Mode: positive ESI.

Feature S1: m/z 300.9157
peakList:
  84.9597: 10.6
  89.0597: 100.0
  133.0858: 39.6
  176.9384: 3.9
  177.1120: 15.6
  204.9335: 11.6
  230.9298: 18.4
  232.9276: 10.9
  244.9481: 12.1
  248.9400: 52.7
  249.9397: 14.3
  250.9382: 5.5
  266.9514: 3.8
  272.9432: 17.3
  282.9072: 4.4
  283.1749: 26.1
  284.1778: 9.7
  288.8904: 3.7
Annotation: Reads as inorganic or metal-containing ion. Eluted at 0.5 min.

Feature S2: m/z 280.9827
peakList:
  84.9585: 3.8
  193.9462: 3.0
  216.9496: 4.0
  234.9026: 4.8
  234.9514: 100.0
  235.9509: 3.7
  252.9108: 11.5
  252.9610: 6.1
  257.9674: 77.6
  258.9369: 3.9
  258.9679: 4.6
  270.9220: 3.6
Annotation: Reads as inorganic or metal-containing ion. Eluted at 0.5 min.

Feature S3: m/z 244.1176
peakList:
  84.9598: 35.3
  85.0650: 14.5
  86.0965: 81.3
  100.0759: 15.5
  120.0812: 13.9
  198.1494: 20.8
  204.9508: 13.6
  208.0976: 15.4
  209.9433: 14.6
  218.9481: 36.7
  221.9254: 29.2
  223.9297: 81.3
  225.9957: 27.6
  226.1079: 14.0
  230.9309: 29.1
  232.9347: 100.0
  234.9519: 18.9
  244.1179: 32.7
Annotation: Tentative composition C11H18NO5+. Another ion of the same compound would help confirm this. Much of the strong signal is not assigned to this ion. Eluted at 3.9 min.

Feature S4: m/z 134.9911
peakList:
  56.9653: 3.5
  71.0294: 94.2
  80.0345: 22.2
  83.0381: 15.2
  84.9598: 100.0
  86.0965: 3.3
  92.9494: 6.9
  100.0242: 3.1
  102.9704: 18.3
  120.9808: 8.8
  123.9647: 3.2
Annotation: Reads as inorganic or metal-containing ion. A better scan would help confirm this. Eluted at 6.8 min.

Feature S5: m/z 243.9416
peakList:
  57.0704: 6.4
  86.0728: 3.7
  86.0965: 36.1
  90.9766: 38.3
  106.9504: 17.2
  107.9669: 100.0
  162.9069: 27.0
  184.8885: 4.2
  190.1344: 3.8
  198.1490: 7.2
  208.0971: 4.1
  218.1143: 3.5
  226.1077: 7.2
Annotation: Reads as inorganic or metal-containing ion. Eluted at 8.7 min.

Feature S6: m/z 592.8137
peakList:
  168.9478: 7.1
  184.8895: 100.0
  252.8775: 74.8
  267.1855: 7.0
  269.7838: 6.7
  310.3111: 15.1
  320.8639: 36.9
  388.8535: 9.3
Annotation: Reads as inorganic or metal-containing ion. Eluted at 8.9 min.

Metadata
MS platform: Q Exactive
Study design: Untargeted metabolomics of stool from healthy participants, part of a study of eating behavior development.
Method: C18 RP-UHPLC, Q Exactive, positive mode
Run type: blank
Data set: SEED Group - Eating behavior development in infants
Tags: Metabolomics
